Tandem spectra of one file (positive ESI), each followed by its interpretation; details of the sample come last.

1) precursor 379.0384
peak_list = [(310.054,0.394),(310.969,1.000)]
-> Reads as inorganic or metal-containing ion. A better scan would help confirm this. Confidence 0.78. Elutes at 28.2 min. Energy setting: 35.

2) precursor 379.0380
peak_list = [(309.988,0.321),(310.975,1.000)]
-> Reads as inorganic or metal-containing ion. A better scan would help confirm this. Confidence 0.78. Elutes at 24.8 min. Energy setting: 35.

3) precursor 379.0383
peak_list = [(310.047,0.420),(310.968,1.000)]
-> Reads as inorganic or metal-containing ion. A better scan would help confirm this. Confidence 0.78. Elutes at 24.8 min. Energy setting: 35.

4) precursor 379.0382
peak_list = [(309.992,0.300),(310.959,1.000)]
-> Reads as inorganic or metal-containing ion. A better scan would help confirm this. Confidence 0.78. Elutes at 28.3 min. Energy setting: 35.

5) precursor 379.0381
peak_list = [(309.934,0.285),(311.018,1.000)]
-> Reads as inorganic or metal-containing ion. A better scan would help confirm this. Confidence 0.78. Elutes at 28.2 min. Energy setting: 35.

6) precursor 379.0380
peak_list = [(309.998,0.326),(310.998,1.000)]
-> Reads as inorganic or metal-containing ion. A better scan would help confirm this. Confidence 0.78. Elutes at 24.9 min. Energy setting: 35.

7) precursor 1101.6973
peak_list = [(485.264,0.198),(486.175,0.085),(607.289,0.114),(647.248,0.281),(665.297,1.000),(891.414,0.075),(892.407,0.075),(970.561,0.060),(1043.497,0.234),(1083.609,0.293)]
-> Tentatively Aureobasidin A, CCC(C)C1NC(=O)C2CCCN2C(=O)C(Cc2ccccc2)N(C)C(=O)C(Cc2ccccc2)NC(=O)C(C(C)C)N(C)C(=O)C(C(C)CC)OC(=O)C(C(C)(C)O)N(C)C(=O)C(CC(C)C)NC(=O)C(C(C)C)N(C)C1=O or a related isomer (C60H92N8O11, [M+H]+). Confidence 0.56. Elutes at 26.8 min. Energy setting: 35.
Ranked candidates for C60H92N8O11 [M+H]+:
  Aureobasidin A, CCC(C)C1NC(=O)C2CCCN2C(=O)C(Cc2ccccc2)N(C)C(=O)C(Cc2ccccc2)NC(=O)C(C(C)C)N(C)C(=O)C(C(C)CC)OC(=O)C(C(C)(C)O)N(C)C(=O)C(CC(C)C)NC(=O)C(C(C)C)N(C)C1=O: 0.56
  something else: 0.44

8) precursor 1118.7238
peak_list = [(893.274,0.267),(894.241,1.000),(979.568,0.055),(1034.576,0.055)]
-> Tentative composition C60H96N9O11+. Another ion of the same compound would help confirm this. Some main peaks are unassigned, so the spectrum may be mixed. Elutes at 25.0 min. Energy setting: 35.

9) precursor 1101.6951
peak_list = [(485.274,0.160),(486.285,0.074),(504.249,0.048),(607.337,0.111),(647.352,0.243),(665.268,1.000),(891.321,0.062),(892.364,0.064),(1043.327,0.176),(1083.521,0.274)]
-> Tentatively Aureobasidin A, CCC(C)C1NC(=O)C2CCCN2C(=O)C(Cc2ccccc2)N(C)C(=O)C(Cc2ccccc2)NC(=O)C(C(C)C)N(C)C(=O)C(C(C)CC)OC(=O)C(C(C)(C)O)N(C)C(=O)C(CC(C)C)NC(=O)C(C(C)C)N(C)C1=O or a related isomer (C60H92N8O11, [M+H]+). Confidence 0.52. Elutes at 28.1 min. Energy setting: 35.
Ranked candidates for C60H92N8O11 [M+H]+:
  Aureobasidin A, CCC(C)C1NC(=O)C2CCCN2C(=O)C(Cc2ccccc2)N(C)C(=O)C(Cc2ccccc2)NC(=O)C(C(C)C)N(C)C(=O)C(C(C)CC)OC(=O)C(C(C)(C)O)N(C)C(=O)C(CC(C)C)NC(=O)C(C(C)C)N(C)C1=O: 0.52
  something else: 0.48

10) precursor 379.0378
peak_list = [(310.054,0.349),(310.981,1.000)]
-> Reads as inorganic or metal-containing ion. A better scan would help confirm this. Confidence 0.78. Elutes at 25.4 min. Energy setting: 35.

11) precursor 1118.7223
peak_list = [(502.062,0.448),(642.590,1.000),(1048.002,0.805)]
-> Tentative composition C60H96N9O11+. Another ion of the same compound would help confirm this. Confidence 0.77. Elutes at 28.2 min. Energy setting: 35.

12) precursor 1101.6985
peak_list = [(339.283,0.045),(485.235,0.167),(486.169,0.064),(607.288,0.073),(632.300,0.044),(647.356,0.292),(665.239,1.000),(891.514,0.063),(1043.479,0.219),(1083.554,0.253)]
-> Tentatively Aureobasidin A, CCC(C)C1NC(=O)C2CCCN2C(=O)C(Cc2ccccc2)N(C)C(=O)C(Cc2ccccc2)NC(=O)C(C(C)C)N(C)C(=O)C(C(C)CC)OC(=O)C(C(C)(C)O)N(C)C(=O)C(CC(C)C)NC(=O)C(C(C)C)N(C)C1=O or a related isomer (C60H92N8O11, [M+H]+). A better scan would help confirm this. Confidence 0.52. Elutes at 27.2 min. Energy setting: 35.
Ranked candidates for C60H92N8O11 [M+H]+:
  Aureobasidin A, CCC(C)C1NC(=O)C2CCCN2C(=O)C(Cc2ccccc2)N(C)C(=O)C(Cc2ccccc2)NC(=O)C(C(C)C)N(C)C(=O)C(C(C)CC)OC(=O)C(C(C)(C)O)N(C)C(=O)C(CC(C)C)NC(=O)C(C(C)C)N(C)C1=O: 0.52
  CCC(C)C1OC(=O)C(C(C)(C)O)N(C)C(=O)C(CC(C)C)NC(=O)C(C(C)C)N(C)C(=O)C(CC(C)C)NC(=O)C2CCCN2C(=O)C(Cc2ccccc2)N(C)C(=O)C(Cc2ccccc2)NC(=O)C(C(C)C)N(C)C1=O: 0.04
  something else: 0.44
Fragment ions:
  665.239 C33H37N4O11+

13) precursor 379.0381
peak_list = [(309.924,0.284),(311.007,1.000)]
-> Reads as inorganic or metal-containing ion. A better scan would help confirm this. Confidence 0.78. Elutes at 24.9 min. Energy setting: 35.

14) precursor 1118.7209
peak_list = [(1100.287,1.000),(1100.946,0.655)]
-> Tentative composition C60H96N9O11+. Another ion of the same compound would help confirm this. Some main peaks are unassigned, so the spectrum may be mixed. Elutes at 26.6 min. Energy setting: 35.

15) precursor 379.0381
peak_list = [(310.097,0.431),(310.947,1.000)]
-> Reads as inorganic or metal-containing ion. A better scan would help confirm this. Confidence 0.78. Elutes at 25.7 min. Energy setting: 35.

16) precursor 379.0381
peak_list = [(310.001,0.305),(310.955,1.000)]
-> Reads as inorganic or metal-containing ion. A better scan would help confirm this. Confidence 0.78. Elutes at 25.5 min. Energy setting: 35.

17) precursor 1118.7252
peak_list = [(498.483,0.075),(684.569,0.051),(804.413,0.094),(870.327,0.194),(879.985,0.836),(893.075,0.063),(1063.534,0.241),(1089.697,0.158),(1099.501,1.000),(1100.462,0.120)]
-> Tentative composition C60H96N9O11+. Another ion of the same compound would help confirm this. Some main peaks are unassigned, so the spectrum may be mixed. Elutes at 28.1 min. Energy setting: 35.

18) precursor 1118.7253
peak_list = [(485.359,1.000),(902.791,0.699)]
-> Tentative composition C60H96N9O11+. Another ion of the same compound would help confirm this. Confidence 0.83. Elutes at 27.3 min. Energy setting: 35.

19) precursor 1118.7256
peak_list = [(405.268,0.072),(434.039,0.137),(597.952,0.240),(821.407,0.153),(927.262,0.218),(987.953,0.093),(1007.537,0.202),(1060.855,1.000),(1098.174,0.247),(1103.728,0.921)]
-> Tentative composition C60H96N9O11+. Another ion of the same compound would help confirm this. Some main peaks are unassigned, so the spectrum may be mixed. Elutes at 26.2 min. Energy setting: 35.

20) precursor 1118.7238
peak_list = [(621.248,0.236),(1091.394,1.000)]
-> Tentative composition C60H96N9O11+. Another ion of the same compound would help confirm this. Some main peaks are unassigned, so the spectrum may be mixed. Elutes at 26.2 min. Energy setting: 35.

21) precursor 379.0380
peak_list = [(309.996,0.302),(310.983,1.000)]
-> Reads as inorganic or metal-containing ion. A better scan would help confirm this. Confidence 0.78. Elutes at 28.4 min. Energy setting: 35.

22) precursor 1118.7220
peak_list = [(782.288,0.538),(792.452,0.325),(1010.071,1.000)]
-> Tentative composition C60H96N9O11+. Another ion of the same compound would help confirm this. Some main peaks are unassigned, so the spectrum may be mixed. Elutes at 27.4 min. Energy setting: 35.

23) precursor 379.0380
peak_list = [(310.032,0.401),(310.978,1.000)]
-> Reads as inorganic or metal-containing ion. A better scan would help confirm this. Confidence 0.78. Elutes at 28.3 min. Energy setting: 35.

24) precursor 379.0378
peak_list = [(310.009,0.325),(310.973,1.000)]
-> Reads as inorganic or metal-containing ion. A better scan would help confirm this. Confidence 0.78. Elutes at 24.8 min. Energy setting: 35.

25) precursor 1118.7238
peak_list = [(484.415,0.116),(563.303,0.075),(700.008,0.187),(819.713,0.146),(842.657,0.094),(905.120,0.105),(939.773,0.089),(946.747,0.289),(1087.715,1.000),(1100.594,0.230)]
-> Tentative composition C60H96N9O11+. Another ion of the same compound would help confirm this. Elutes at 27.5 min. Energy setting: 35.

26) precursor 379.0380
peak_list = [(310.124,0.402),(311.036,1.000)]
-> Reads as inorganic or metal-containing ion. A better scan would help confirm this. Confidence 0.78. Elutes at 25.4 min. Energy setting: 35.

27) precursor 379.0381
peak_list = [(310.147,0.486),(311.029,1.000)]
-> Reads as inorganic or metal-containing ion. A better scan would help confirm this. Confidence 0.78. Elutes at 28.3 min. Energy setting: 35.

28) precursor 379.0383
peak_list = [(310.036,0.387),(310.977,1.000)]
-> Reads as inorganic or metal-containing ion. A better scan would help confirm this. Confidence 0.78. Elutes at 25.7 min. Energy setting: 35.

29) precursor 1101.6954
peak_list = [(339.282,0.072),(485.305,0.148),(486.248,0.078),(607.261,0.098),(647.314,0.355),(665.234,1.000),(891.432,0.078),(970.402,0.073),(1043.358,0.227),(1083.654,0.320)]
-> Tentatively Aureobasidin A, CCC(C)C1NC(=O)C2CCCN2C(=O)C(Cc2ccccc2)N(C)C(=O)C(Cc2ccccc2)NC(=O)C(C(C)C)N(C)C(=O)C(C(C)CC)OC(=O)C(C(C)(C)O)N(C)C(=O)C(CC(C)C)NC(=O)C(C(C)C)N(C)C1=O or a related isomer (C60H92N8O11, [M+H]+). Confidence 0.56. Elutes at 25.5 min. Energy setting: 35.
Ranked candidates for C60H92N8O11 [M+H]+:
  Aureobasidin A, CCC(C)C1NC(=O)C2CCCN2C(=O)C(Cc2ccccc2)N(C)C(=O)C(Cc2ccccc2)NC(=O)C(C(C)C)N(C)C(=O)C(C(C)CC)OC(=O)C(C(C)(C)O)N(C)C(=O)C(CC(C)C)NC(=O)C(C(C)C)N(C)C1=O: 0.56
  something else: 0.44
Fragment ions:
  665.234 C30H33N8O10+

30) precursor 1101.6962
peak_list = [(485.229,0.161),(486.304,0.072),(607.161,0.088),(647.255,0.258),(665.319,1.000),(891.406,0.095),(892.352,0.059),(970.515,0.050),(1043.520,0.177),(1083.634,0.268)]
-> Tentatively Aureobasidin A, CCC(C)C1NC(=O)C2CCCN2C(=O)C(Cc2ccccc2)N(C)C(=O)C(Cc2ccccc2)NC(=O)C(C(C)C)N(C)C(=O)C(C(C)CC)OC(=O)C(C(C)(C)O)N(C)C(=O)C(CC(C)C)NC(=O)C(C(C)C)N(C)C1=O or a related isomer (C60H92N8O11, [M+H]+). A better scan would help confirm this. Confidence 0.52. Elutes at 26.3 min. Energy setting: 35.
Ranked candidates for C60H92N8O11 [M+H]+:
  Aureobasidin A, CCC(C)C1NC(=O)C2CCCN2C(=O)C(Cc2ccccc2)N(C)C(=O)C(Cc2ccccc2)NC(=O)C(C(C)C)N(C)C(=O)C(C(C)CC)OC(=O)C(C(C)(C)O)N(C)C(=O)C(CC(C)C)NC(=O)C(C(C)C)N(C)C1=O: 0.52
  CCC(C)C1OC(=O)C(C(C)(C)O)N(C)C(=O)C(CC(C)C)NC(=O)C(C(C)C)N(C)C(=O)C(CC(C)C)NC(=O)C2CCCN2C(=O)C(Cc2ccccc2)N(C)C(=O)C(Cc2ccccc2)NC(=O)C(C(C)C)N(C)C1=O: 0.05
  CCC(C)C1NC(=O)C2CCCN2C(=O)C(Cc2ccccc2)N(C)C(=O)C(Cc2ccccc2)NC(=O)C(C(C)C)N(C)C(=O)C(C(C)CC)OC(=O)C(C(O)CC)N(C)C(=O)C(CC(C)C)NC(=O)C(C(C)C)N(C)C1=O: 0.04
  something else: 0.39
Fragment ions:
  607.161 C29H27N4O11+

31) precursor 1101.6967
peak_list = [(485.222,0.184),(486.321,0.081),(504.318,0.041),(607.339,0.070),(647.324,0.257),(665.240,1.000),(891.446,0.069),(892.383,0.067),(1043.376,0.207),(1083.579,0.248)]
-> Tentatively Aureobasidin A, CCC(C)C1NC(=O)C2CCCN2C(=O)C(Cc2ccccc2)N(C)C(=O)C(Cc2ccccc2)NC(=O)C(C(C)C)N(C)C(=O)C(C(C)CC)OC(=O)C(C(C)(C)O)N(C)C(=O)C(CC(C)C)NC(=O)C(C(C)C)N(C)C1=O or a related isomer (C60H92N8O11, [M+H]+). A better scan would help confirm this. Confidence 0.52. Elutes at 25.0 min. Energy setting: 35.
Ranked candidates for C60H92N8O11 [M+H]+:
  Aureobasidin A, CCC(C)C1NC(=O)C2CCCN2C(=O)C(Cc2ccccc2)N(C)C(=O)C(Cc2ccccc2)NC(=O)C(C(C)C)N(C)C(=O)C(C(C)CC)OC(=O)C(C(C)(C)O)N(C)C(=O)C(CC(C)C)NC(=O)C(C(C)C)N(C)C1=O: 0.52
  CCC(C)C1OC(=O)C(C(C)(C)O)N(C)C(=O)C(CC(C)C)NC(=O)C(C(C)C)N(C)C(=O)C(CC(C)C)NC(=O)C2CCCN2C(=O)C(Cc2ccccc2)N(C)C(=O)C(Cc2ccccc2)NC(=O)C(C(C)C)N(C)C1=O: 0.03
  something else: 0.45
Fragment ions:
  665.240 C33H37N4O11+

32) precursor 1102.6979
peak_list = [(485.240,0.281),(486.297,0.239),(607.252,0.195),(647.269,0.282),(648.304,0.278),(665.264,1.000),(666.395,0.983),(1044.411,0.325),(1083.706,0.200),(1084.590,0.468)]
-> Tentatively Aureobasidin A, CCC(C)C1NC(=O)C2CCCN2C(=O)C(Cc2ccccc2)N(C)C(=O)C(Cc2ccccc2)NC(=O)C(C(C)C)N(C)C(=O)C(C(C)CC)OC(=O)C(C(C)(C)O)N(C)C(=O)C(CC(C)C)NC(=O)C(C(C)C)N(C)C1=O or a related isomer (C60H92N8O11, [M+H]+). Likely class: Peptidomimetics. The selected precursor is its M+1 isotope peak. Confidence 0.52. Elutes at 27.9 min. Energy setting: 35.

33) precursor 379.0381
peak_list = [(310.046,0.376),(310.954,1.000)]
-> Reads as inorganic or metal-containing ion. A better scan would help confirm this. Confidence 0.78. Elutes at 25.4 min. Energy setting: 35.

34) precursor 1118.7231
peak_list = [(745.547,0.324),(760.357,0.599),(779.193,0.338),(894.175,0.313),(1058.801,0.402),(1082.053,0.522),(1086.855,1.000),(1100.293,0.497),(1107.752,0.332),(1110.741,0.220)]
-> Tentative composition C60H96N9O11+. Another ion of the same compound would help confirm this. Some main peaks are unassigned, so the spectrum may be mixed. Elutes at 27.0 min. Energy setting: 35.

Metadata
Study organism: Brassica oleracea var. capitata
Acquired on: LTQ-FT (Thermo Fisher Scientific)
Sample: cultivar: Satsuki Jouou; tissue: leaf; organism: Brassica oleracea var. capitata
Title: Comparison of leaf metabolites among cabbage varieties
